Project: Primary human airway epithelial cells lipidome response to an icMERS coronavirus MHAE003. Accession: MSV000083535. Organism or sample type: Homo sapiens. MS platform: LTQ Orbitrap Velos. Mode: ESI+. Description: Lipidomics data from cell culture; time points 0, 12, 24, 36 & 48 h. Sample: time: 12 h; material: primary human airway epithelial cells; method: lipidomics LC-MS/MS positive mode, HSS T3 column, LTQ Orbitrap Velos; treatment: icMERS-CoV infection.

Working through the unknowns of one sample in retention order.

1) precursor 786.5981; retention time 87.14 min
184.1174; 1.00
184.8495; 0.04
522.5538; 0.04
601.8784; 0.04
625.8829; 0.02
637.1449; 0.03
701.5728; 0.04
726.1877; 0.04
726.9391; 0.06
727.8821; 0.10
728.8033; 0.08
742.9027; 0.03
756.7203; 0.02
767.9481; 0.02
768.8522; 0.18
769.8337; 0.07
Best ion formula, uncertain: C44H85NO8P+. Some main peaks are unassigned, so the spectrum may be mixed.

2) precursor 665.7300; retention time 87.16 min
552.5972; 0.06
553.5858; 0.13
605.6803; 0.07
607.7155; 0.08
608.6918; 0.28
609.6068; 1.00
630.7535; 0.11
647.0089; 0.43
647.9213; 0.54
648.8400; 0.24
Likely inorganic or metal-containing ion.

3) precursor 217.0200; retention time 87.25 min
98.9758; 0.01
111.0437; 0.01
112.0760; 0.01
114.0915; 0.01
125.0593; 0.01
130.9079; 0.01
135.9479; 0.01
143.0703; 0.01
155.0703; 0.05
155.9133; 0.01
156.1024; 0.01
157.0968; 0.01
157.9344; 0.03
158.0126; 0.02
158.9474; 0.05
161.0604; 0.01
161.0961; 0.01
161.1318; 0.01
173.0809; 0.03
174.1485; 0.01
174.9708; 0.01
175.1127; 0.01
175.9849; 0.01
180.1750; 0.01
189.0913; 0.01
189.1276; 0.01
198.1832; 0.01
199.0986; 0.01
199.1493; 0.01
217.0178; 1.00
No formula scored well. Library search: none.

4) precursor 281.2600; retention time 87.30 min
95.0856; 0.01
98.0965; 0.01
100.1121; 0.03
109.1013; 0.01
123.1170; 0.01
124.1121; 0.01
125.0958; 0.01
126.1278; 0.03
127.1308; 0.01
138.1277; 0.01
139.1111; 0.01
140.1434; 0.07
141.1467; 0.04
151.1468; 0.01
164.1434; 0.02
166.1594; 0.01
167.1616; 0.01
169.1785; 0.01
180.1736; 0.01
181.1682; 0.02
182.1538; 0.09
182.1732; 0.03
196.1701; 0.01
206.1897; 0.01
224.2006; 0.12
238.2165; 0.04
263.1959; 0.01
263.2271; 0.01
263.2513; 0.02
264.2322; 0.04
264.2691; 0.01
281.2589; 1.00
C17H33N2O+; most likely C17H32N2O as [M+H]+. No structure assigned.
Assigned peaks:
- 95.0856: C7H11+
- 98.0965: C6H12N+
- 100.1121: C6H14N+
- 109.1013: C8H13+
- 123.1170: C9H15+
- 124.1121: C8H14N+
- 125.0958: C8H13O+
- 126.1278: C8H16N+
- 138.1277: C9H16N+
- 139.1111: C9H15O+
- 140.1434: C9H18N+
- 164.1434: C11H18N+
- 166.1594: C11H20N+
- 180.1736: C12H22N+
- 182.1538: C11H20NO+
- 196.1701: C12H22NO+
- 206.1897: C14H24N+
- 224.2006: C14H26NO+
- 238.2165: C15H28NO+
- 264.2322: C17H30NO+
- 281.2589: C17H33N2O+ (precursor)

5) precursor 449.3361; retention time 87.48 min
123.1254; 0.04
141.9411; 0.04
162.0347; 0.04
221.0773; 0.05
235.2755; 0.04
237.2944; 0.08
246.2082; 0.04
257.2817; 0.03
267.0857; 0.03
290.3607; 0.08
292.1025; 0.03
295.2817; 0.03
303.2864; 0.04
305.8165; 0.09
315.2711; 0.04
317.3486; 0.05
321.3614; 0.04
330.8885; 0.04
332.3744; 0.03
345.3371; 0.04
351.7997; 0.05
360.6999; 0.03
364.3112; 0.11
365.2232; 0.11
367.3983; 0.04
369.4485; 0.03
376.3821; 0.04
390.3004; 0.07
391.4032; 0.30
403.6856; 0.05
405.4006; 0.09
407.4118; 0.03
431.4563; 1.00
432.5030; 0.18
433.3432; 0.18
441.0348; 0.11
Best ion formula, uncertain: C26H45N2O4+. A better scan would help confirm this.

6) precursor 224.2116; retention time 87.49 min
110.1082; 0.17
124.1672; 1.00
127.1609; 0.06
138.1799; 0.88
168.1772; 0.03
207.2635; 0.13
The ion is C13H26N3+. A better scan would help confirm this. Some main peaks are unassigned, so the spectrum may be mixed.

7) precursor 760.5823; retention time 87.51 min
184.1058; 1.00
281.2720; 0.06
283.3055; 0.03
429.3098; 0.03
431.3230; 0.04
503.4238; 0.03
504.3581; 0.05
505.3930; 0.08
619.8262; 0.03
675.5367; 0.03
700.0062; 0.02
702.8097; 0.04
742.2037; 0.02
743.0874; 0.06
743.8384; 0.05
Best ion formula, uncertain: C42H83NO8P+. A better scan would help confirm this. Some main peaks are unassigned, so the spectrum may be mixed.

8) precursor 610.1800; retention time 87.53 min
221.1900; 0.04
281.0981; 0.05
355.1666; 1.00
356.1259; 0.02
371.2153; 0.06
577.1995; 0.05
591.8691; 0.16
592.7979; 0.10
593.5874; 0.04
Likely siloxane background ion. A better scan would help confirm this.
